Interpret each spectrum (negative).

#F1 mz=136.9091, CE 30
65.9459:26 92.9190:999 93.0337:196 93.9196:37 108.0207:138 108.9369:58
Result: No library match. No formula scored well. Mass differences fit CO2 to 92.9190. The spectrum may be mixed. tR 6.7 min.

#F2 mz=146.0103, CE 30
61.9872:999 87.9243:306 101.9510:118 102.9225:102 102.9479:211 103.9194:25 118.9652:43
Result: Reads as inorganic or metal-containing ion. Estimated probability 0.80. The spectrum may be mixed. tR 6.7 min.

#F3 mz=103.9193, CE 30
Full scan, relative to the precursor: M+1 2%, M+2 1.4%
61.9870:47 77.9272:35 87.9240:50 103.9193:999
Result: Reads as inorganic or metal-containing ion. Estimated probability 0.80. tR 6.8 min.

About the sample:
Organism: Homo sapiens
Mass spectrometer: Thermo Q Exactive Orbitrap
Preparation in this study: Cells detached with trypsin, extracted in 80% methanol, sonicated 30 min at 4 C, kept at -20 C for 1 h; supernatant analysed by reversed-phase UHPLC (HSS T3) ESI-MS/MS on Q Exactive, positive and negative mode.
Treatment: normoxia (control)
Time: 24 h
Material: cultured cells
Method: negative mode, reversed phase
Strain: 5637 bladder cancer cell line
Data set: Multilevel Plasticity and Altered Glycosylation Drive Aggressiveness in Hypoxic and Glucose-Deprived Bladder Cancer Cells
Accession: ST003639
